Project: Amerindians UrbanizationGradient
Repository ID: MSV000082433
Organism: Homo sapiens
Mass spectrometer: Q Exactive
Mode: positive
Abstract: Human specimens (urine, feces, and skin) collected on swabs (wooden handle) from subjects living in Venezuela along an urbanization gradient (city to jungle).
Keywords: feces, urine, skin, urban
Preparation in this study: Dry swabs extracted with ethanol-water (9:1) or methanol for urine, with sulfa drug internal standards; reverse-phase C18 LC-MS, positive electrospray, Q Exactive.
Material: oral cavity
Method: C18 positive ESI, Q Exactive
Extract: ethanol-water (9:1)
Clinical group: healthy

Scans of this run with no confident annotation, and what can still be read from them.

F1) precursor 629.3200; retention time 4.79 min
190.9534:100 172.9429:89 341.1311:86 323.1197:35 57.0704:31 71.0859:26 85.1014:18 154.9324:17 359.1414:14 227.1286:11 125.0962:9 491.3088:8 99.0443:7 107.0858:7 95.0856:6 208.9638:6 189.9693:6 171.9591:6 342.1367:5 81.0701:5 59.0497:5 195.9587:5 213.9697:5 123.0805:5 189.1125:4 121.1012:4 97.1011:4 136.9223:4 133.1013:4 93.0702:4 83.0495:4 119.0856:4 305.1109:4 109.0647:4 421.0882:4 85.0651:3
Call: Fragments with one fitting formula: 107.0858 C8H11+, 99.0443 C5H7O2+, 95.0856 C7H11+, 85.1014 C6H13+, 81.0701 C6H9+, 71.0859 C5H11+, 57.0704 C4H9+.

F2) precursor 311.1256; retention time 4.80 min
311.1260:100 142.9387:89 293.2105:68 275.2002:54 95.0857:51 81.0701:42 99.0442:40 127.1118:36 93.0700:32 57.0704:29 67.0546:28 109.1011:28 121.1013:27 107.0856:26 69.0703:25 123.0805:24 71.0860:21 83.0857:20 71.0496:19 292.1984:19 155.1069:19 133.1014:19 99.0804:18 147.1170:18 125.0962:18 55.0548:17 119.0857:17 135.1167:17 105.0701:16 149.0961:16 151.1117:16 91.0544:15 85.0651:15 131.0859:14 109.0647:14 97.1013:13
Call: Fragments with one fitting formula: 155.1069 C9H15O2+, 147.1170 C11H15+, 135.1167 C10H15+, 131.0859 C10H11+, 127.1118 C8H15O+, 119.0857 C9H11+, 109.1011 C8H13+, 107.0856 C8H11+, 105.0701 C8H9+, 99.0442 C5H7O2+, 97.1013 C7H13+, 95.0857 C7H11+, 93.0700 C7H9+, 91.0544 C7H7+, 85.0651 C5H9O+, 83.0857 C6H11+, 81.0701 C6H9+, 71.0860 C5H11+, 71.0496 C4H7O+, 69.0703 C5H9+, 67.0546 C5H7+, 57.0704 C4H9+, 55.0548 C4H7+. Commonly read as 91.0544 (benzyl or tropylium), though other structures fit.

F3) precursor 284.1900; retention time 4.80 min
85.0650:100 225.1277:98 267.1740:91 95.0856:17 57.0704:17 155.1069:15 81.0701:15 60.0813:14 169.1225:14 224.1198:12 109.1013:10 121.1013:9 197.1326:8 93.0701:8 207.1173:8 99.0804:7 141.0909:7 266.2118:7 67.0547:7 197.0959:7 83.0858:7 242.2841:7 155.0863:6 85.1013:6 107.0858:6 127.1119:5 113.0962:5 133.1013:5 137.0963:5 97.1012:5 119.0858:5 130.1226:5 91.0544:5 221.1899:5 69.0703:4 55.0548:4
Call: Fragments with one fitting formula: 119.0858 C9H11+, 109.1013 C8H13+, 107.0858 C8H11+, 97.1012 C7H13+, 95.0856 C7H11+, 93.0701 C7H9+, 85.1013 C6H13+, 83.0858 C6H11+, 81.0701 C6H9+, 67.0547 C5H7+, 60.0813 C3H10N+, 57.0704 C4H9+.

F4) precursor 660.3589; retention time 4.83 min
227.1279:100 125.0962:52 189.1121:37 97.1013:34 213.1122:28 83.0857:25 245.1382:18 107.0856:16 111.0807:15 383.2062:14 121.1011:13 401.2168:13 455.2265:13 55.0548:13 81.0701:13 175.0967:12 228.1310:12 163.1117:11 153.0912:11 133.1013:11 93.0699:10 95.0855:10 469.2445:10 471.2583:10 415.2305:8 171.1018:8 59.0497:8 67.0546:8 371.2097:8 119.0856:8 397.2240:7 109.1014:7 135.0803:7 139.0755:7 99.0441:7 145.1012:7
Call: Tentative composition C32H54NO13+. This spectrum alone may not be enough to confirm it.
Assigned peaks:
55.0548 C4H7+
59.0497 C3H7O+
67.0546 C5H7+
81.0701 C6H9+
83.0857 C6H11+
93.0699 C7H9+
95.0855 C7H11+
97.1013 C7H13+
99.0441 C5H7O2+
107.0856 C8H11+
109.1014 C8H13+
111.0807 C7H11O+
119.0856 C9H11+
135.0803 C9H11O+
139.0755 C8H11O2+
145.1012 C11H13+
153.0912 C9H13O2+
163.1117 C11H15O+
171.1018 C9H15O3+
175.0967 C8H15O4+
189.1121 C9H17O4+
213.1122 C11H17O4+
227.1279 C12H19O4+
245.1382 C12H21O5+
383.2062 C20H31O7+
397.2240 C21H33O7+
401.2168 C20H33O8+
455.2265 C23H35O9+
469.2445 C24H37O9+
471.2583 C24H39O9+

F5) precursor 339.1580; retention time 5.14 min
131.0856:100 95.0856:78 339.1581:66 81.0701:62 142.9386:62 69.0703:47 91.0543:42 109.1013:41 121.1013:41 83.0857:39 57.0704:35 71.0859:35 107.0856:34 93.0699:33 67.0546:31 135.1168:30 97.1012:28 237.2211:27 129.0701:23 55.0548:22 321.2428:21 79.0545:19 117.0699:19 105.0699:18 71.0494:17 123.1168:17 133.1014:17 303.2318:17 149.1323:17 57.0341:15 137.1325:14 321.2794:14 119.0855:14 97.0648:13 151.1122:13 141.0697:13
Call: Fragments with one fitting formula: 151.1122 C10H15O+, 149.1323 C11H17+, 141.0697 C11H9+, 137.1325 C10H17+, 135.1168 C10H15+, 131.0856 C10H11+, 129.0701 C10H9+, 123.1168 C9H15+, 119.0855 C9H11+, 117.0699 C9H9+, 109.1013 C8H13+, 107.0856 C8H11+, 105.0699 C8H9+, 97.1012 C7H13+, 95.0856 C7H11+, 93.0699 C7H9+, 91.0543 C7H7+, 83.0857 C6H11+, 81.0701 C6H9+, 79.0545 C6H7+, 71.0859 C5H11+, 71.0494 C4H7O+, 69.0703 C5H9+, 67.0546 C5H7+, 57.0704 C4H9+, 57.0341 C3H5O+, 55.0548 C4H7+. Commonly read as 91.0543 (benzyl or tropylium), though other structures fit. Ranked ion formulas (unconfirmed): C21H23O4+ (86% of fragment height).

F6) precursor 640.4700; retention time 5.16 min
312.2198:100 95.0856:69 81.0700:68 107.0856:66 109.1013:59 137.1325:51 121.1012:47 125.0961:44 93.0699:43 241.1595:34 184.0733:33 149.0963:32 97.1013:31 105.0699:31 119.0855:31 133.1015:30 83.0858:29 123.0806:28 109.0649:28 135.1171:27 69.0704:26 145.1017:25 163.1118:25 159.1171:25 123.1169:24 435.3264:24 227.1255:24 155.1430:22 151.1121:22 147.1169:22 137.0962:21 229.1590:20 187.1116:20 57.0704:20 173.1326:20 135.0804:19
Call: Fragments with one fitting formula: 173.1326 C13H17+, 159.1171 C12H15+, 151.1121 C10H15O+, 149.0963 C10H13O+, 147.1169 C11H15+, 145.1017 C11H13+, 137.1325 C10H17+, 137.0962 C9H13O+, 135.1171 C10H15+, 123.1169 C9H15+, 119.0855 C9H11+, 109.1013 C8H13+, 109.0649 C7H9O+, 107.0856 C8H11+, 105.0699 C8H9+, 97.1013 C7H13+, 95.0856 C7H11+, 93.0699 C7H9+, 83.0858 C6H11+, 81.0700 C6H9+, 69.0704 C5H9+, 57.0704 C4H9+.

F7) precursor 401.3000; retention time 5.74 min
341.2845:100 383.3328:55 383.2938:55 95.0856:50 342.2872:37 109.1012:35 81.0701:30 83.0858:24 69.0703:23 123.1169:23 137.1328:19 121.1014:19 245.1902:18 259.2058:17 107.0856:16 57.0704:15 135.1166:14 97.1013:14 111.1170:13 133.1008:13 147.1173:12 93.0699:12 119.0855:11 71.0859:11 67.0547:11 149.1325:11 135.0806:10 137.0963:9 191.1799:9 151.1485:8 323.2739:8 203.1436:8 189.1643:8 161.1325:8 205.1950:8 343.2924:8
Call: Fragments with one fitting formula: 161.1325 C12H17+, 151.1485 C11H19+, 149.1325 C11H17+, 147.1173 C11H15+, 137.1328 C10H17+, 137.0963 C9H13O+, 135.1166 C10H15+, 135.0806 C9H11O+, 123.1169 C9H15+, 119.0855 C9H11+, 111.1170 C8H15+, 109.1012 C8H13+, 107.0856 C8H11+, 97.1013 C7H13+, 95.0856 C7H11+, 93.0699 C7H9+, 83.0858 C6H11+, 81.0701 C6H9+, 71.0859 C5H11+, 69.0703 C5H9+, 67.0547 C5H7+, 57.0704 C4H9+.

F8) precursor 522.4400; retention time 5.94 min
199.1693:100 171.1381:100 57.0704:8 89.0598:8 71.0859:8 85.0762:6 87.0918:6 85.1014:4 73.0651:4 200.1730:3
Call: Tentative composition C28H60NO7+.
Assigned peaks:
57.0704 C4H9+
71.0859 C5H11+
171.1381 C10H19O2+
199.1693 C12H23O2+
Candidates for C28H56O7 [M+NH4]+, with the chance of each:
CCCCCCCCCC(=O)OCCOCCOCCOCCOCCOCCCCCCCC (0.37)
CCCCCCCCCCOCCOCCOCCOCCOCCOC(=O)CCCCCCC (0.10)
something else (0.53)

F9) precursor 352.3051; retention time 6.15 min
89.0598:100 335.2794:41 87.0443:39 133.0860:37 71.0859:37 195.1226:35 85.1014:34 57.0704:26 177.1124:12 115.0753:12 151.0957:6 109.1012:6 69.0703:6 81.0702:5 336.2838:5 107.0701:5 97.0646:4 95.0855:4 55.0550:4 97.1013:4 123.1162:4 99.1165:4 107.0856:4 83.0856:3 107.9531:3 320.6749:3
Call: Tentatively 2-[2-[2-(2-decoxyethoxy)ethoxy]ethoxy]ethanol, CCCCCCCCCCOCCOCCOCCOCCO or a related isomer (C18H38O5, [M+NH4]+).
Assigned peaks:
55.0550 C4H7+
57.0704 C4H9+
69.0703 C5H9+
71.0859 C5H11+
81.0702 C6H9+
85.1014 C6H13+
87.0443 C4H7O2+
95.0855 C7H11+
97.0646 C6H9O+
97.1013 C7H13+
107.0701 C4H11O3+
109.1012 C8H13+
115.0753 C6H11O2+
151.0957 C6H15O4+
195.1226 C8H19O5+
335.2794 C18H39O5+
Candidates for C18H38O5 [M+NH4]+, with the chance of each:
2-[2-[2-(2-decoxyethoxy)ethoxy]ethoxy]ethanol, CCCCCCCCCCOCCOCCOCCOCCO (0.34)
2-[2-[2-[2-(8-methylnonoxy)ethoxy]ethoxy]ethoxy]ethanol, CC(C)CCCCCCCOCCOCCOCCOCCO (0.08)
something else (0.58)

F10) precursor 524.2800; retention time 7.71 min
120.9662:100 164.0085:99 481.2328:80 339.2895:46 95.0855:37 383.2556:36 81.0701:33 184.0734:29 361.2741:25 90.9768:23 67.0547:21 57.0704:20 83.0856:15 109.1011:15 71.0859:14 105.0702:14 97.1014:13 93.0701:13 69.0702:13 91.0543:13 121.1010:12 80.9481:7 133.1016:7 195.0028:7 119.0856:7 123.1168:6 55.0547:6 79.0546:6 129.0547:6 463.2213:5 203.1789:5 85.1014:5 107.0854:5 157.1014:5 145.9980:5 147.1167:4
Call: Fragments with one fitting formula: 129.0547 C6H9O3+, 123.1168 C9H15+, 119.0856 C9H11+, 109.1011 C8H13+, 107.0854 C8H11+, 105.0702 C8H9+, 97.1014 C7H13+, 95.0855 C7H11+, 93.0701 C7H9+, 91.0543 C7H7+, 85.1014 C6H13+, 83.0856 C6H11+, 81.0701 C6H9+, 79.0546 C6H7+, 71.0859 C5H11+, 69.0702 C5H9+, 67.0547 C5H7+, 57.0704 C4H9+, 55.0547 C4H7+.
